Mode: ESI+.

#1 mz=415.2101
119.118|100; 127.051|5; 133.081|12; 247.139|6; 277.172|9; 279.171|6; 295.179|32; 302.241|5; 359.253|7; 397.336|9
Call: Ion formula probably C22H32NaO6+. This scan alone may not settle the call. Much of the strong signal is not assigned to this ion. Retention time: 11.5 min.

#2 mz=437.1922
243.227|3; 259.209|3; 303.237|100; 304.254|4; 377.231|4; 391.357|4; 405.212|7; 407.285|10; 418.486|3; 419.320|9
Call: Ion formula probably C24H30NaO6+. This ion alone may not settle the call. Much of the strong signal is not assigned to this ion. Retention time: 11.5 min.

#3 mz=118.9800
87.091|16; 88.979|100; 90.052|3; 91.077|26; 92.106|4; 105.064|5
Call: Reads as inorganic or metal-containing ion. This scan alone may not settle the call. (p = 0.78). Retention time: 11.5 min.

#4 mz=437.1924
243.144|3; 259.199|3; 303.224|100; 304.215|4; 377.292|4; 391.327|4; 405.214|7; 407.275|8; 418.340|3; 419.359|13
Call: Ion formula probably C24H30NaO6+. This ion alone may not settle the call. Much of the strong signal is not assigned to this ion. Retention time: 11.5 min.

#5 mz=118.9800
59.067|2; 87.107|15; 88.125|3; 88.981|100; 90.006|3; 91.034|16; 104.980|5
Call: Reads as inorganic or metal-containing ion. This scan alone may not settle the call. (p = 0.78). Retention time: 11.5 min.

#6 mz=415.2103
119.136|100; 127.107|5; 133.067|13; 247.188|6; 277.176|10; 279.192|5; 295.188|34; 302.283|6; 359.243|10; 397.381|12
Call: Ion formula probably C24H31O6+. This scan alone may not settle the call. Much of the strong signal is not assigned to this ion. Retention time: 11.5 min.

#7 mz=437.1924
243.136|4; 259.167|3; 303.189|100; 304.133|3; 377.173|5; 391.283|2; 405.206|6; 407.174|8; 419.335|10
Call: Ion formula probably C24H30NaO6+. This ion alone may not settle the call. Much of the strong signal is not assigned to this ion. Retention time: 11.5 min.

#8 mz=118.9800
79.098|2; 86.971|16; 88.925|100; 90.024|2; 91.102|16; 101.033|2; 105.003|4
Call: Reads as inorganic or metal-containing ion. This scan alone may not settle the call. (p = 0.78). Retention time: 11.5 min.

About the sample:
Organism: Homo sapiens
Acquired on: LTQ Orbitrap Velos (Thermo Scientific)
Sample: material: maternal plasma
Title: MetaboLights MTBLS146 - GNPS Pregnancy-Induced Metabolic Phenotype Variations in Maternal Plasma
Tags: Homo sapiens
